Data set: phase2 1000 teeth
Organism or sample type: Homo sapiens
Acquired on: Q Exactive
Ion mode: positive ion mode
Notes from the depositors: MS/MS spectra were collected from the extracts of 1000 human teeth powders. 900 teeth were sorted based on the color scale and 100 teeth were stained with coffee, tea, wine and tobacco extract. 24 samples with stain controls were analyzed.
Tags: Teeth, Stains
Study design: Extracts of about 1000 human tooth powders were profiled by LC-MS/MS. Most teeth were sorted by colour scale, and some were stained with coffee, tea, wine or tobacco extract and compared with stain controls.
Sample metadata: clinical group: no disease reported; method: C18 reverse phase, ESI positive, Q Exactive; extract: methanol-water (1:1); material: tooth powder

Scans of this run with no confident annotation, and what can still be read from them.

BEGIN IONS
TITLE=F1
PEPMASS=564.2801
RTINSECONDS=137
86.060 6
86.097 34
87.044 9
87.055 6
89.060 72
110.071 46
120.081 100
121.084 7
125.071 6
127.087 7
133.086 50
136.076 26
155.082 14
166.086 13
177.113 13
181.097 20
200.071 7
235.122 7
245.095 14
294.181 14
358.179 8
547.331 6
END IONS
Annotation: Ion formula probably C27H43NNaO10+. The call may need more than this one scan.
Peaks:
200.071: C12H10NO2+
177.113: C8H17O4+
166.086: C9H12NO2+
136.076: C8H10NO+
133.086: C6H13O3+
120.081: C8H10N+
89.060: C4H9O2+
87.044: C4H7O2+
86.097: C5H12N+
86.060: C4H8NO+
Possible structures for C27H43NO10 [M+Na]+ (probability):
CC(=O)OC(C)C=CC(=O)NC1CC(C)C(CC=C(C)C=CC2OC(C)(O)C(O)C(O)(CO)C2O)OC1C, p=0.20
other, p=0.80

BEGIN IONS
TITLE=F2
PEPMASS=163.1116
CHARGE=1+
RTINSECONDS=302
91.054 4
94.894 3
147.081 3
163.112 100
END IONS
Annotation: C11H15O+; most likely C11H14O as [M+H]+. No structure assigned. Likely class: Benzene and substituted derivatives.
Peaks:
163.112: C11H15O+ (precursor)
147.081: C10H11O+ loss of CH4
91.054: C7H7+ loss of C4H8O

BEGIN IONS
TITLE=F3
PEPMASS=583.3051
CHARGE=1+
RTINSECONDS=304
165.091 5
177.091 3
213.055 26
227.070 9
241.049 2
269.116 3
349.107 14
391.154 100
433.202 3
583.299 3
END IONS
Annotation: Tentative formulas, best first: C37H43O6+ 0.52. The first would be C37H42O6 as [M+H]+. If C37H43O6+: fragments: 391.154 C24H23O5+, 349.107 C21H17O5+, 227.070 C14H11O3+, 213.055 C13H9O3+, 165.091 C10H13O2+.

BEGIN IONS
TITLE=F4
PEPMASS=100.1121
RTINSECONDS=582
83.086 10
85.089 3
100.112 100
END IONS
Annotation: The ion is C6H14N+. A better scan would help confirm this.
Peaks:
100.112: C6H14N+ (precursor)
83.086: C6H11+ loss of NH3

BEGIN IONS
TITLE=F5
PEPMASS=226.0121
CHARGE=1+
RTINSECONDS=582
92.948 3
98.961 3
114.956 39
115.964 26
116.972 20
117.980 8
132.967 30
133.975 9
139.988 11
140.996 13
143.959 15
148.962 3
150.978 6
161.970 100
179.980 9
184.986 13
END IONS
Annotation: Likely inorganic or metal-containing ion.
